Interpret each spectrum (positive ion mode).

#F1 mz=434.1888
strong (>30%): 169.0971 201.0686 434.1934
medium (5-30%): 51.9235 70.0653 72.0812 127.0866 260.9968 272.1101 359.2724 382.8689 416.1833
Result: Formula candidates: C25H28N3O2S+ 0.55. Top candidate: [M+H]+ of C25H27N3O2S. If C25H28N3O2S+: peaks explained: 272.1101 C16H18NOS+, 201.0686 C8H13N2O2S+, 169.0971 C8H13N2O2+, 127.0866 C6H11N2O+, 72.0812 C4H10N+, 70.0653 C4H8N+. It comes off at 24 s.

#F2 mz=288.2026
strong (>30%): 70.0654 [C4H8N+] 175.1189 [C6H15N4O2+] 288.2020 [C12H26N5O3+ precursor]
medium (5-30%): 50.9759 84.0803 [C5H10N+] 127.9574 271.1767 [C12H23N4O3+ (NH3 lost)]
Result: Ion C12H26N5O3+, likely [M+H]+ of C12H25N5O3; structure open. Likely class: Carboxylic acids and derivatives. (p = 0.97). It comes off at 24 s.
Candidates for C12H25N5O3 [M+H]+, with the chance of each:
  Arginylleucine, CC(C)CC(NC(=O)C(N)CCCNC(=N)N)C(=O)O: 13%
  none of these: 87%

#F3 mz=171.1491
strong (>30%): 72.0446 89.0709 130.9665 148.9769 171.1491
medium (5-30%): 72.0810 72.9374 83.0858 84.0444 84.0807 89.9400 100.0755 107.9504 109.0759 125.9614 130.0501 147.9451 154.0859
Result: Tentative composition C9H19N2O+. It comes off at 25 s.

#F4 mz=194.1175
strong (>30%): 135.0439 [C8H7O2+ (C3H9N lost)] 194.1175 [C11H16NO2+ precursor]
medium (5-30%): 58.0656 [C3H8N+] 170.9142 188.9245
weak (<5%): 107.0492 136.0475 153.0402 166.0725 167.9735
Result: Tentatively (4-carboxyphenyl)methyl-trimethylazanium, C[N+](C)(C)Cc1ccc(C(=O)O)cc1 (C11H16NO2, [M]+). (p = 0.56). It comes off at 25 s.
Candidates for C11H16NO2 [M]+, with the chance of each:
  (4-carboxyphenyl)methyl-trimethylazanium, C[N+](C)(C)Cc1ccc(C(=O)O)cc1: 56%
  (3-carboxyphenyl)methyl-trimethylazanium, C[N+](C)(C)Cc1cccc(C(=O)O)c1: 6%
  none of these: 38%

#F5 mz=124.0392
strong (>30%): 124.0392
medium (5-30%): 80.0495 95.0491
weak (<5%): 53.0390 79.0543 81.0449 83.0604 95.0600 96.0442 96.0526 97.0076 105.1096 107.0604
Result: Ion formula C6H6NO2+; adduct and structure open. It comes off at 29 s.

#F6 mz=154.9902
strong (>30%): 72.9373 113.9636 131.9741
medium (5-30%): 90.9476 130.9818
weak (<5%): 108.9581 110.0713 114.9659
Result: Reads as inorganic or metal-containing ion. (p = 0.80). It comes off at 30 s.

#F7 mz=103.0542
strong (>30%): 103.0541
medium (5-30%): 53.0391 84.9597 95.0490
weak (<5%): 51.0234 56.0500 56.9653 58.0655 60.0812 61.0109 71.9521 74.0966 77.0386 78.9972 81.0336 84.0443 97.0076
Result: Ion formula C8H7+; adduct and structure open. A better scan would help confirm this. It comes off at 30 s.

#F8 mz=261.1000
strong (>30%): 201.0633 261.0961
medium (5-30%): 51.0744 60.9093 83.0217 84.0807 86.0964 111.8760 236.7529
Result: Small ions: 86.0964 C5H12N+, 84.0807 C5H10N+. It comes off at 30 s.

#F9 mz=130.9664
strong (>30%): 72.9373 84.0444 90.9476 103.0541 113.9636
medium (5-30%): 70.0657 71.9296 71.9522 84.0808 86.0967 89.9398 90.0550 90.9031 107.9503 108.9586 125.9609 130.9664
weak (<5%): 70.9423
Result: Likely iron adduct ion: FeC2H5NO2+. (p = 0.97). It comes off at 31 s.

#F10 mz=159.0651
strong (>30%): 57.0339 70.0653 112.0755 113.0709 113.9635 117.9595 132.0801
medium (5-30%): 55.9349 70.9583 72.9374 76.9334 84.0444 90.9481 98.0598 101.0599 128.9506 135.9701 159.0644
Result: Small ions: 113.0709 C5H9N2O+, 101.0599 C5H9O2+, 98.0598 C5H8NO+, 84.0444 C4H6NO+, 57.0339 C3H5O+. It comes off at 31 s.

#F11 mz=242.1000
strong (>30%): 242.0996 [C9H17NNaO5+ precursor]
medium (5-30%): 86.0966 [C5H12N+] 112.0366 [C3H7NNaO2+] 153.0520 [C6H10NaO3+ (C3H7NO2 lost)] 224.0894 [C9H15NNaO4+ (H2O lost)]
weak (<5%): 58.8981 77.0815 83.0603 109.9236 129.1016 200.8619 240.0721
Result: [M+Na]+ of C9H17NO5, probably pantothenic acid, CC(C)(CO)C(O)C(=O)NCCC(=O)O. (p = 0.83). It comes off at 32 s.
Candidates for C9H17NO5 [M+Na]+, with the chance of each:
  pantothenic acid, CC(C)(CO)C(O)C(=O)NCCC(=O)O: 83%
  none of these: 17%

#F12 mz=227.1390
strong (>30%): 157.0606 [C6H9N2O3+ (C5H10 lost)]
medium (5-30%): 69.0342 [C4H5O+] 86.0967 [C5H12N+] 97.0282 [C5H5O2+] 121.8888 126.0552 [C6H8NO2+] 129.0661 [C5H9N2O2+ (C6H10O lost)] 131.8774 137.9976
Result: Tentatively pentobarbital, CCCC(C)C1(CC)C(=O)NC(=O)NC1=O (C11H18N2O3, [M+H]+). (p = 0.61). It comes off at 32 s.
Candidates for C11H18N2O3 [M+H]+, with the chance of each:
  pentobarbital, CCCC(C)C1(CC)C(=O)NC(=O)NC1=O: 61%
  Amobarbital, CCC1(CCC(C)C)C(=O)N=C(O)NC1=O: 14%
  5-ethyl-5-pentan-3-yl-1,3-diazinane-2,4,6-trione, CCC(CC)C1(CC)C(=O)NC(=O)NC1=O: 8%
  none of these: 17%

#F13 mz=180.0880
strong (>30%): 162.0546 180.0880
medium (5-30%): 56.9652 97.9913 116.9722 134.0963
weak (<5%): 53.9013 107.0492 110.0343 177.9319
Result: Small ions: 134.0963 C9H12N+, 110.0343 C4H4N3O+, 107.0492 C7H7O+. It comes off at 33 s.

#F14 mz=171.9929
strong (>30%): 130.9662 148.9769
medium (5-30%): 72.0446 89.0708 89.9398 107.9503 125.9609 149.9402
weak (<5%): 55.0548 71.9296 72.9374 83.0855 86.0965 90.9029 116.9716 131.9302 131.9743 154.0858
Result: Reads as inorganic or metal-containing ion. (p = 0.80). It comes off at 33 s.

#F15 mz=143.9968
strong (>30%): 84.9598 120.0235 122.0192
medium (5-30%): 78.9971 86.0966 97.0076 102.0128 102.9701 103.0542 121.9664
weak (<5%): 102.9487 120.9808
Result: Reads as inorganic or metal-containing ion. A better scan would help confirm this. (p = 0.78). It comes off at 34 s.

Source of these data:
Source: Rattus
Mass spectrometer: Q Exactive
Preparation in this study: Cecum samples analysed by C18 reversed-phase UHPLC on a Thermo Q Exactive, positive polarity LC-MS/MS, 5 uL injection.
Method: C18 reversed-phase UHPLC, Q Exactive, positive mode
Material: cecum
Dataset: SEED - Rat Cecum
Keywords: SEED, CMI, rat, cecum
